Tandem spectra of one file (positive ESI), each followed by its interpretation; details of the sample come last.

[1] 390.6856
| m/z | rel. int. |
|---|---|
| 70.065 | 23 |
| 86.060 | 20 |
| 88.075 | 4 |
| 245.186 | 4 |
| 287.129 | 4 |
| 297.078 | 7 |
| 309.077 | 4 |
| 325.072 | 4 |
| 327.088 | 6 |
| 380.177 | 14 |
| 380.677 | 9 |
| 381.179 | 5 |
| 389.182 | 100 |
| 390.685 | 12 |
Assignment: Low-mass fragments fit 86.060 C4H8NO+, 70.065 C4H8N+. No confident formula. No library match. Retention time: 3.2 min.

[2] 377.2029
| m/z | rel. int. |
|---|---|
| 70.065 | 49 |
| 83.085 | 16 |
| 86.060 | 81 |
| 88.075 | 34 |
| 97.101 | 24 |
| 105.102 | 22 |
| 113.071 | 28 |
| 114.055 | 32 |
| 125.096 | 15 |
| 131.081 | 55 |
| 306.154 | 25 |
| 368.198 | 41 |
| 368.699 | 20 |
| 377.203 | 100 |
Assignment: Low-mass fragments fit 131.081 C5H11N2O2+, 125.096 C8H13O+, 114.055 C5H8NO2+, 113.071 C5H9N2O+, 105.102 C4H13N2O+, 97.101 C7H13+, 88.075 C4H10NO+, 86.060 C4H8NO+, 83.085 C6H11+, 70.065 C4H8N+. Tentative formulas, best first: C15H29N4O7+ (score 0.09, explains 76%). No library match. Retention time: 3.1 min.

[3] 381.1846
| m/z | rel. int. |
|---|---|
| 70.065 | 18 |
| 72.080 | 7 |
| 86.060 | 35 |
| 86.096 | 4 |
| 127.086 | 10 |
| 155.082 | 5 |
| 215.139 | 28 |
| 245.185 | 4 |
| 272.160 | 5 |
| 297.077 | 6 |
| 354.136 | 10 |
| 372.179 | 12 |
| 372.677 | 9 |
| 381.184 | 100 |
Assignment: Low-mass fragments fit 127.086 C6H11N2O+, 86.096 C5H12N+, 86.060 C4H8NO+, 72.080 C4H10N+, 70.065 C4H8N+. Tentative formulas, best first: C19H29N2O4S+ (score 0.37, explains 60%). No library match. Retention time: 3.3 min.

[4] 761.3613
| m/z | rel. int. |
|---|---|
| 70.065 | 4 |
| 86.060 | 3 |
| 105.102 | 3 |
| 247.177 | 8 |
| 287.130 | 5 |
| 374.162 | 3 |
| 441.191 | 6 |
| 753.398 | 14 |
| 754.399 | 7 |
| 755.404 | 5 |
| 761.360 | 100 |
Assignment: Low-mass fragments fit 105.102 C4H13N2O+, 86.060 C4H8NO+, 70.065 C4H8N+. No confident formula. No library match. Retention time: 3.1 min.

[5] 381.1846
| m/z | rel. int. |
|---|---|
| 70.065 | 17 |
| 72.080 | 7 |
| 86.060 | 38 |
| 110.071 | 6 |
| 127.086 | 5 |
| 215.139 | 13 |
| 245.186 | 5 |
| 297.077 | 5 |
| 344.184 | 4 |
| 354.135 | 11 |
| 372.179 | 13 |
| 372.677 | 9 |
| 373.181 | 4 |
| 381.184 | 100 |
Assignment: Low-mass fragments fit 110.071 C5H8N3+, 86.060 C4H8NO+, 72.080 C4H10N+, 70.065 C4H8N+. Tentative formulas, best first: C19H29N2O4S+ (score 0.20, explains 50%). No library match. Retention time: 3.0 min.

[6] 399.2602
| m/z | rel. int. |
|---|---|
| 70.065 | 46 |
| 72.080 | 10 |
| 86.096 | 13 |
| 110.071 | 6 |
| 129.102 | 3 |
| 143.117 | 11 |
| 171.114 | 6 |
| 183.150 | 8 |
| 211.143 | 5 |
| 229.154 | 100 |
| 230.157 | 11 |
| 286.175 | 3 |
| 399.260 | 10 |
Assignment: Tentatively CCC(C)C(NC(=O)C1CCCN1C(=O)C(NC(=O)C(C)N)C(C)C)C(=O)O or a related isomer (C19H34N4O5, [M+H]+). Retention time: 3.3 min.
Assigned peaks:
70.065 = C4H8N+
72.080 = C4H10N+
86.096 = C5H12N+
110.071 = C5H8N3+
143.117 = C7H15N2O+
183.150 = C10H19N2O+
211.143 = C11H19N2O2+
229.154 = C11H21N2O3+
399.260 = precursor
Candidates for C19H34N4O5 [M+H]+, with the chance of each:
CCC(C)C(NC(=O)C1CCCN1C(=O)C(NC(=O)C(C)N)C(C)C)C(=O)O, p=0.36
CC(C)CC(NC(=O)C1CCCN1C(=O)C(NC(=O)C(C)N)C(C)C)C(=O)O (in silico), p=0.03
not listed, p=0.61

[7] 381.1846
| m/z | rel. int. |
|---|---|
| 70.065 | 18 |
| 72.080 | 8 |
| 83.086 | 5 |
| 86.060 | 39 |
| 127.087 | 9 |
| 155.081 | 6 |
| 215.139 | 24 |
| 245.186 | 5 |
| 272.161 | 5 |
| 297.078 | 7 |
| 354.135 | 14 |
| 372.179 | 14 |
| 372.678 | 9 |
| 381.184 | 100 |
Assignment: Low-mass fragments fit 155.081 C7H11N2O2+, 127.087 C6H11N2O+, 86.060 C4H8NO+, 83.086 C6H11+, 72.080 C4H10N+, 70.065 C4H8N+. Tentative formulas, best first: C19H29N2O4S+ (score 0.49, explains 56%). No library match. Retention time: 3.2 min.

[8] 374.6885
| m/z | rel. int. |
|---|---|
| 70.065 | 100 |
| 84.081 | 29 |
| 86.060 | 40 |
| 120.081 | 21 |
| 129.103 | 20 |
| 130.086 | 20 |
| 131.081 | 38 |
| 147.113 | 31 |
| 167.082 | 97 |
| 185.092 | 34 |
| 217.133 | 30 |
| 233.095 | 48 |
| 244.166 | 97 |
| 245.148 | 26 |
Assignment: Low-mass fragments fit 167.082 C8H11N2O2+, 147.113 C6H15N2O2+, 131.081 C5H11N2O2+, 130.086 C6H12NO2+, 129.103 C6H13N2O+, 120.081 C8H10N+, 86.060 C4H8NO+, 84.081 C5H10N+, 70.065 C4H8N+. No confident formula. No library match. Retention time: 3.2 min.

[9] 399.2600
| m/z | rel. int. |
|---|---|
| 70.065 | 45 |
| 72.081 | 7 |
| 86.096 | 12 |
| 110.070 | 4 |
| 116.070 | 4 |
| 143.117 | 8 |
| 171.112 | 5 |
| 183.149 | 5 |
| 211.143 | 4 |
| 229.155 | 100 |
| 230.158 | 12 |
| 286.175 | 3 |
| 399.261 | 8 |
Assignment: Tentatively CCC(C)C(NC(=O)C1CCCN1C(=O)C(NC(=O)C(C)N)C(C)C)C(=O)O or a related isomer (C19H34N4O5, [M+H]+). Retention time: 3.3 min.
Assigned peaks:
70.065 = C4H8N+
72.081 = C4H10N+
86.096 = C5H12N+
116.070 = C5H10NO2+
143.117 = C7H15N2O+
171.112 = C8H15N2O2+
183.149 = C10H19N2O+
211.143 = C11H19N2O2+
229.155 = C11H21N2O3+
399.261 = precursor
Candidates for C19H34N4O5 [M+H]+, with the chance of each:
CCC(C)C(NC(=O)C1CCCN1C(=O)C(NC(=O)C(C)N)C(C)C)C(=O)O, p=0.36
CC(C)CC(NC(=O)C1CCCN1C(=O)C(NC(=O)C(C)N)C(C)C)C(=O)O (in silico), p=0.03
not listed, p=0.61

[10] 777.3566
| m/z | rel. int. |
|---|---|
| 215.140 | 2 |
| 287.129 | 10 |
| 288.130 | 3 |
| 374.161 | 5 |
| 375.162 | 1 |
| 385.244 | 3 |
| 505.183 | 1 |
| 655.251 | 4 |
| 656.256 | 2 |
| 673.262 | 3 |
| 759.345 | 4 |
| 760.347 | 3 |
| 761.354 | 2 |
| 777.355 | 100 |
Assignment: Mass differences fit H2O to 759.345. No confident formula. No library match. Retention time: 3.2 min.

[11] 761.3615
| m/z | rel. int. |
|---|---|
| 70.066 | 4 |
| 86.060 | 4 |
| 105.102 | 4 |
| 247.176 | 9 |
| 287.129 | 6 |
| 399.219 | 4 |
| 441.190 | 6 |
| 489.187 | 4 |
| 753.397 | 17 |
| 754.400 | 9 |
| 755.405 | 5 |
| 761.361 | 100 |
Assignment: Low-mass fragments fit 105.102 C4H13N2O+, 86.060 C4H8NO+, 70.066 C4H8N+. No confident formula. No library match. Retention time: 3.1 min.

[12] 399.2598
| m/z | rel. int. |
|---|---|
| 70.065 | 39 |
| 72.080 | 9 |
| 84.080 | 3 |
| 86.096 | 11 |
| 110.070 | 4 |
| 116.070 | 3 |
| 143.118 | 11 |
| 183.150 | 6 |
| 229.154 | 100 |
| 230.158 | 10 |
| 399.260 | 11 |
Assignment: Tentatively CCC(C)C(NC(=O)C1CCCN1C(=O)C(NC(=O)C(C)N)C(C)C)C(=O)O or a related isomer (C19H34N4O5, [M+H]+). Retention time: 3.2 min.
Assigned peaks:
70.065 = C4H8N+
72.080 = C4H10N+
86.096 = C5H12N+
143.118 = C7H15N2O+
183.150 = C10H19N2O+
229.154 = C11H21N2O3+
399.260 = precursor
Candidates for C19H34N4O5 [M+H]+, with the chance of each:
CCC(C)C(NC(=O)C1CCCN1C(=O)C(NC(=O)C(C)N)C(C)C)C(=O)O, p=0.36
CC(C)CC(NC(=O)C1CCCN1C(=O)C(NC(=O)C(C)N)C(C)C)C(=O)O (in silico), p=0.03
not listed, p=0.61

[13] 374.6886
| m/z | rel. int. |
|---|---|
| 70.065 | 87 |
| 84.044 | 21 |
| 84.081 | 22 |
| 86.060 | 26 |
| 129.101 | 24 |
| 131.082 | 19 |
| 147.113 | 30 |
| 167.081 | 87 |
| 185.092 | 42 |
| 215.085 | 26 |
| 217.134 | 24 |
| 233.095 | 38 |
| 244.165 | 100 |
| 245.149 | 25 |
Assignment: Low-mass fragments fit 167.081 C8H11N2O2+, 147.113 C6H15N2O2+, 131.082 C5H11N2O2+, 86.060 C4H8NO+, 84.081 C5H10N+, 84.044 C4H6NO+, 70.065 C4H8N+. No confident formula. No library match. Retention time: 3.3 min.

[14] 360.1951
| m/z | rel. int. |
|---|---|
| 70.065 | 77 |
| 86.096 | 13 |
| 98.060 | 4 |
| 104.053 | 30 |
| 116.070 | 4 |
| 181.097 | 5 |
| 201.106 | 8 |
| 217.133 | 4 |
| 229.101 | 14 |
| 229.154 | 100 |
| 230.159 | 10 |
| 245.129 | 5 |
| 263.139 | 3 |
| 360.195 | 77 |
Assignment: Ion C16H30N3O4S+, likely [M+H]+ of C16H29N3O4S; structure open. Retention time: 3.2 min.
Assigned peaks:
70.065 = C4H8N+
86.096 = C5H12N+
104.053 = C4H10NS+
181.097 = C9H13N2O2+
201.106 = C9H17N2OS+
229.101 = C10H17N2O2S+
229.154 = C11H21N2O3+
245.129 = C14H17N2O2+
360.195 = precursor
Candidates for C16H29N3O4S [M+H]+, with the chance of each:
Met-Pro-Leu, CSCCC(N)C(=O)N1CCCC1C(=O)NC(CC(C)C)C(=O)O, p=0.20
Met-Pro-Ile, CCC(C)C(NC(=O)C1CCCN1C(=O)C(N)CCSC)C(=O)O, p=0.17
not listed, p=0.63

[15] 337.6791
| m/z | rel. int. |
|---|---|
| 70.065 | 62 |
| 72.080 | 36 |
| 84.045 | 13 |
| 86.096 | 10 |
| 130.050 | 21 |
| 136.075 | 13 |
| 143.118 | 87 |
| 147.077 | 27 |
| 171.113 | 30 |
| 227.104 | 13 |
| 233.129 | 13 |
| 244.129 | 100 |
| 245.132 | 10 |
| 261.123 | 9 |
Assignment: Low-mass fragments fit 136.075 C8H10NO+, 130.050 C5H8NO3+, 86.096 C5H12N+, 84.045 C4H6NO+, 72.080 C4H10N+, 70.065 C4H8N+. No confident formula. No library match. Retention time: 3.3 min.

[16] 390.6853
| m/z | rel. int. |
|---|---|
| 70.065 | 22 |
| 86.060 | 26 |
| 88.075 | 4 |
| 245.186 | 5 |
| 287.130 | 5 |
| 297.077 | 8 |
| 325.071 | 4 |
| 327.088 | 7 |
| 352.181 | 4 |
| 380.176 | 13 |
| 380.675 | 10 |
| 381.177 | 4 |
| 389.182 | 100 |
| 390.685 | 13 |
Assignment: Low-mass fragments fit 86.060 C4H8NO+, 70.065 C4H8N+. No confident formula. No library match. Retention time: 3.0 min.

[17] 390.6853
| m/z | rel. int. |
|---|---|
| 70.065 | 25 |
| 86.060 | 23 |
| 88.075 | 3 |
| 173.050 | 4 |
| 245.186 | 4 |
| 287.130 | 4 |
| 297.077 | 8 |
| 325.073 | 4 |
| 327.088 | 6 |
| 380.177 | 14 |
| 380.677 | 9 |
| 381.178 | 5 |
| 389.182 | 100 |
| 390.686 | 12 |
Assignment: Low-mass fragments fit 86.060 C4H8NO+, 70.065 C4H8N+. No confident formula. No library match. Retention time: 3.2 min.

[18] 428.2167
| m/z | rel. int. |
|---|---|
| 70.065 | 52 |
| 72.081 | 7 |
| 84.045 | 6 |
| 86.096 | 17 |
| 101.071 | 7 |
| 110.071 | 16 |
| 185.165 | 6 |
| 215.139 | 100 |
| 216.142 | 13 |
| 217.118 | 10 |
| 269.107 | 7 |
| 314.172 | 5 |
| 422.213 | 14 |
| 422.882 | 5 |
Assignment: Low-mass fragments fit 110.071 C5H8N3+, 101.071 C4H9N2O+, 86.096 C5H12N+, 84.045 C4H6NO+, 72.081 C4H10N+, 70.065 C4H8N+. No confident formula. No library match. Retention time: 3.3 min.

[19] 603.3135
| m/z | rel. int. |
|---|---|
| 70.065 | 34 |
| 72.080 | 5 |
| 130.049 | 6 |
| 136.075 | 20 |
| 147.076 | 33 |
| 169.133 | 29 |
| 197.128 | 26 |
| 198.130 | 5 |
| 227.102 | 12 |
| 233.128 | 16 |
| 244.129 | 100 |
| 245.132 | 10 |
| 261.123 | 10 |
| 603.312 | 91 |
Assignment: Likely CC(C)C(N)C(=O)N1CCCC1C(=O)NC(Cc1ccc(O)cc1)C(=O)N1CCCC1C(=O)NC(CCC(N)=O)C(=O)O or a close isomer (C29H42N6O8, [M+H]+). Likely class: Polypeptides. Retention time: 3.0 min.
Assigned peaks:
70.065 = C4H8N+
72.080 = C4H10N+
130.049 = C5H8NO3+
136.075 = C8H10NO+
147.076 = C5H11N2O3+
169.133 = C9H17N2O+
197.128 = C10H17N2O2+
227.102 = C10H15N2O4+
233.128 = C13H17N2O2+
244.129 = C10H18N3O4+
261.123 = C14H17N2O3+
603.312 = precursor
Candidates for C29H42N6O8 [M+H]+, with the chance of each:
CC(C)C(N)C(=O)N1CCCC1C(=O)NC(Cc1ccc(O)cc1)C(=O)N1CCCC1C(=O)NC(CCC(N)=O)C(=O)O, p=0.79
not listed, p=0.21

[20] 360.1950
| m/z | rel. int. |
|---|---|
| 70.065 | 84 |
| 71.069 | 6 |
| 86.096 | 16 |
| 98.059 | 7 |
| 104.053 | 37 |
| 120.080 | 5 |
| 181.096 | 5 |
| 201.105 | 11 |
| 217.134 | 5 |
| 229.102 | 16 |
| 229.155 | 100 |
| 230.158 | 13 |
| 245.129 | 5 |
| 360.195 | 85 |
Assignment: Ion C16H30N3O4S+, likely [M+H]+ of C16H29N3O4S; structure open. Retention time: 3.1 min.
Assigned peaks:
70.065 = C4H8N+
86.096 = C5H12N+
98.059 = C5H8NO+
104.053 = C4H10NS+
120.080 = C8H10N+
181.096 = C9H13N2O2+
201.105 = C9H17N2OS+
217.134 = C13H17N2O+
229.155 = C11H21N2O3+
245.129 = C14H17N2O2+
360.195 = precursor
Candidates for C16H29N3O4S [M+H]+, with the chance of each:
Met-Pro-Leu, CSCCC(N)C(=O)N1CCCC1C(=O)NC(CC(C)C)C(=O)O, p=0.20
Met-Pro-Ile, CCC(C)C(NC(=O)C1CCCN1C(=O)C(N)CCSC)C(=O)O, p=0.17
not listed, p=0.63

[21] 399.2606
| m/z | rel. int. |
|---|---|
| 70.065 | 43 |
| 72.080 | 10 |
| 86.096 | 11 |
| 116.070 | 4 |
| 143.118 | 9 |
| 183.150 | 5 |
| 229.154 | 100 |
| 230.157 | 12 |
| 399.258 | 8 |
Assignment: Tentatively CCC(C)C(NC(=O)C1CCCN1C(=O)C(NC(=O)C(C)N)C(C)C)C(=O)O or a related isomer (C19H34N4O5, [M+H]+). Retention time: 3.1 min.
Assigned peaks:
70.065 = C4H8N+
72.080 = C4H10N+
86.096 = C5H12N+
116.070 = C5H10NO2+
143.118 = C7H15N2O+
183.150 = C10H19N2O+
229.154 = C11H21N2O3+
399.258 = precursor
Candidates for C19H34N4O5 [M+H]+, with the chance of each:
CCC(C)C(NC(=O)C1CCCN1C(=O)C(NC(=O)C(C)N)C(C)C)C(=O)O, p=0.36
CC(C)CC(NC(=O)C1CCCN1C(=O)C(NC(=O)C(C)N)C(C)C)C(=O)O (in silico), p=0.03
not listed, p=0.61

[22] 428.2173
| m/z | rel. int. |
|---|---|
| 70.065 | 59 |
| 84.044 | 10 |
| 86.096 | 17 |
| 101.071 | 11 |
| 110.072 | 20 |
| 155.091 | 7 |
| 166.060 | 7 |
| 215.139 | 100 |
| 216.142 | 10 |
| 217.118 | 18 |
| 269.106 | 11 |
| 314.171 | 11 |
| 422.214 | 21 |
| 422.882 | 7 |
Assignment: Low-mass fragments fit 101.071 C4H9N2O+, 86.096 C5H12N+, 84.044 C4H6NO+, 70.065 C4H8N+. Tentative formulas, best first: C23H30N3O5+ (score 0.36, explains 75%). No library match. Retention time: 3.3 min.

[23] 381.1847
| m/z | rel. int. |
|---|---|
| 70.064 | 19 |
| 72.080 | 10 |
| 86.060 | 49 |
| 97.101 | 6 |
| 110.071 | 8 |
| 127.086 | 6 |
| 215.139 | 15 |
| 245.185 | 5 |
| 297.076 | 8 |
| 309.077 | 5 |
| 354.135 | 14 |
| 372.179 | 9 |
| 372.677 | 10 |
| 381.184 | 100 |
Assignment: Low-mass fragments fit 110.071 C5H8N3+, 97.101 C7H13+, 86.060 C4H8NO+, 72.080 C4H10N+, 70.064 C4H8N+. No confident formula. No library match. Retention time: 3.0 min.

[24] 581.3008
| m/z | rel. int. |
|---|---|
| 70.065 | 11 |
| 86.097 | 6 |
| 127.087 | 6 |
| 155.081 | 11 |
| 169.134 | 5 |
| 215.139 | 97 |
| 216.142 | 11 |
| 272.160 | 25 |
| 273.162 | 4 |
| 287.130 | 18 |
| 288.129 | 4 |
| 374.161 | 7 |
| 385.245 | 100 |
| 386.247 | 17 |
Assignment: Low-mass fragments fit 127.087 C6H11N2O+, 86.097 C5H12N+, 70.065 C4H8N+. No confident formula. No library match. Retention time: 3.2 min.

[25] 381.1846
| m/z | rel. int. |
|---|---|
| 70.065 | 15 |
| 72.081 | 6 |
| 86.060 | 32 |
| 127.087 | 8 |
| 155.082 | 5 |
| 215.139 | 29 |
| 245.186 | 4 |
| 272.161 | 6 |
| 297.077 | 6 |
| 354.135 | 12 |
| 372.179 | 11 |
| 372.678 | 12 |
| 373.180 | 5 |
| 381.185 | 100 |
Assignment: Low-mass fragments fit 155.082 C7H11N2O2+, 127.087 C6H11N2O+, 86.060 C4H8NO+, 72.081 C4H10N+, 70.065 C4H8N+. Tentative formulas, best first: C19H29N2O4S+ (score 0.33, explains 55%). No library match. Retention time: 3.2 min.

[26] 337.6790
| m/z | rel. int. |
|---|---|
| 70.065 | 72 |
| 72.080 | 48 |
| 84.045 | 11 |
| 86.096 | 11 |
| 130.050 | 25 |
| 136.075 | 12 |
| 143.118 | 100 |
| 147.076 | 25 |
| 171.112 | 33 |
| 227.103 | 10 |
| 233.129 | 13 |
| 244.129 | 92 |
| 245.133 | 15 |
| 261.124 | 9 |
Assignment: Low-mass fragments fit 130.050 C5H8NO3+, 86.096 C5H12N+, 84.045 C4H6NO+, 72.080 C4H10N+, 70.065 C4H8N+. No confident formula. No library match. Retention time: 3.3 min.

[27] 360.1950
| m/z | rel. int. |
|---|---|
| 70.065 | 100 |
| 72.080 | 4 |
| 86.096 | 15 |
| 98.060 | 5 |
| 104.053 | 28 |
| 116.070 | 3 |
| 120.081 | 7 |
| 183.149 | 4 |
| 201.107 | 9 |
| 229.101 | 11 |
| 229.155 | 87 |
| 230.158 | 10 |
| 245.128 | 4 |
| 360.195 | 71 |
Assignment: Ion C16H30N3O4S+, likely [M+H]+ of C16H29N3O4S; structure open. Retention time: 3.2 min.
Assigned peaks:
70.065 = C4H8N+
86.096 = C5H12N+
98.060 = C5H8NO+
104.053 = C4H10NS+
120.081 = C8H10N+
229.101 = C10H17N2O2S+
229.155 = C11H21N2O3+
360.195 = precursor
Candidates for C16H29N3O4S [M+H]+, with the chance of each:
Met-Pro-Leu, CSCCC(N)C(=O)N1CCCC1C(=O)NC(CC(C)C)C(=O)O, p=0.20
Met-Pro-Ile, CCC(C)C(NC(=O)C1CCCN1C(=O)C(N)CCSC)C(=O)O, p=0.17
not listed, p=0.63

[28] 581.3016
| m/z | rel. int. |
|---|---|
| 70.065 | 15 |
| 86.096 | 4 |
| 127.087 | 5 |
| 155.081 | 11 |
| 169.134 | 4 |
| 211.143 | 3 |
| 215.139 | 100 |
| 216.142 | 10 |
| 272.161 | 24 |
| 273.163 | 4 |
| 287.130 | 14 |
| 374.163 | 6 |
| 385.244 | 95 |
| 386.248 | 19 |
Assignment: Low-mass fragments fit 127.087 C6H11N2O+, 70.065 C4H8N+. No confident formula. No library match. Retention time: 3.3 min.

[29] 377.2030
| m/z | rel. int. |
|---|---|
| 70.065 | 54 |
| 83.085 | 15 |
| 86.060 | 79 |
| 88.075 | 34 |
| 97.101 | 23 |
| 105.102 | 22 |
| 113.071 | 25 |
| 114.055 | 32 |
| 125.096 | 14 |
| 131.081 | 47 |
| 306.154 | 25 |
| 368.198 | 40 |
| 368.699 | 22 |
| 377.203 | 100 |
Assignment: Low-mass fragments fit 131.081 C5H11N2O2+, 125.096 C8H13O+, 114.055 C5H8NO2+, 113.071 C5H9N2O+, 105.102 C4H13N2O+, 97.101 C7H13+, 88.075 C4H10NO+, 86.060 C4H8NO+, 83.085 C6H11+, 70.065 C4H8N+. Tentative formulas, best first: C15H29N4O7+ (score 0.46, explains 79%). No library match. Retention time: 3.1 min.

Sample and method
Organism or sample type: Burkholderia cenocepacia
Instrument: impact II
Preparation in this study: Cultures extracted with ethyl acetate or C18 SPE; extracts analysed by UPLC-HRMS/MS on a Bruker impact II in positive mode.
Medium: M9 minimal medium
Extract: C18 SPE
Strain: J2315
Method: positive mode, impact II
Title: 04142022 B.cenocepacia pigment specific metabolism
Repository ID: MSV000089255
